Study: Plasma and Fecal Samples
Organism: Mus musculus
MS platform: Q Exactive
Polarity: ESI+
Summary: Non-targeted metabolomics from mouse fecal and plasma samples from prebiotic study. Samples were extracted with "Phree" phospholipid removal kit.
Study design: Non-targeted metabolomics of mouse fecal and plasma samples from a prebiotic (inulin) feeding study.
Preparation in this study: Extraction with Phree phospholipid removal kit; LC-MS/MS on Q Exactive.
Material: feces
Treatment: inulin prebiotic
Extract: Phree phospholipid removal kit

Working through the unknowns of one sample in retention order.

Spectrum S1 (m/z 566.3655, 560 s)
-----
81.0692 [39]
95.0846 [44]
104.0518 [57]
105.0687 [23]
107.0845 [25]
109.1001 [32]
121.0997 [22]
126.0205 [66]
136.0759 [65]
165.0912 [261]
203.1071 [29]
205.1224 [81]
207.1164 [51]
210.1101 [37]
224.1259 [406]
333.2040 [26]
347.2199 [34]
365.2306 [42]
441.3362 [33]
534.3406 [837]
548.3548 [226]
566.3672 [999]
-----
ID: Losses from the precursor: H2O to 548.3548, CH4O to 534.3406. Formula candidates: C29H53NNaO8+, score 0.58. Top candidate: [M+Na]+ of C29H53NO8. If C29H53NNaO8+: fragment formulas: 548.3548 C29H51NNaO7+, 534.3406 C28H49NNaO7+, 365.2306 C19H34NaO5+, 347.2199 C19H32NaO4+, 224.1259 C10H19NNaO3+, 210.1101 C9H17NNaO3+, 207.1164 C16H15+, 205.1224 C13H17O2+, 165.0912 C10H13O2+, 136.0759 C8H10NO+, 81.0692 C6H9+.

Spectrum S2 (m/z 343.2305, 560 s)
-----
79.0549 [215] [C6H7+]
81.0706 [382] [C6H9+]
87.0269 [319] [C4H7S+]
93.0705 [412] [C7H9+]
95.0861 [443] [C7H11+]
97.1018 [310] [C7H13+]
107.0860 [366] [C8H11+]
109.1017 [365] [C8H13+]
121.1015 [271] [C9H13+]
129.0736 [272] [C7H13S+]
131.0892 [276] [C7H15S+]
133.1014 [214] [C10H13+]
135.1171 [708] [C10H15+]
155.0891 [233] [C9H15S+]
227.1101 [415] [C12H19O2S+]
291.2320 [210] [C19H31O2+ (loss of H4OS)]
293.1924 [992]
299.2039 [263] [C17H31O2S+ (loss of C2H4O)]
311.2040 [911] [C18H31O2S+ (loss of CH4O)]
325.2197 [999] [C19H33O2S+ (loss of H2O)]
325.3288 [359]
343.2304 [550] [precursor]
-----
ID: Best ion formula, uncertain: C19H35O3S+. Estimated probability 0.65.

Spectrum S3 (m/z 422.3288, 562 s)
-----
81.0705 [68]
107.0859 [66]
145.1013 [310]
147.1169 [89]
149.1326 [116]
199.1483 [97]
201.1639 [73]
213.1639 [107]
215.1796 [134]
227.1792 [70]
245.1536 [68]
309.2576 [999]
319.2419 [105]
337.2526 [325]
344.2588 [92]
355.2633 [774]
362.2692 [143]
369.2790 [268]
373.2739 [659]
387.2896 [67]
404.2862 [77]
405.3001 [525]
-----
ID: By mass alone: 149.1326 C11H17+, 147.1169 C11H15+, 145.1013 C11H13+, 107.0859 C8H11+, 81.0705 C6H9+.
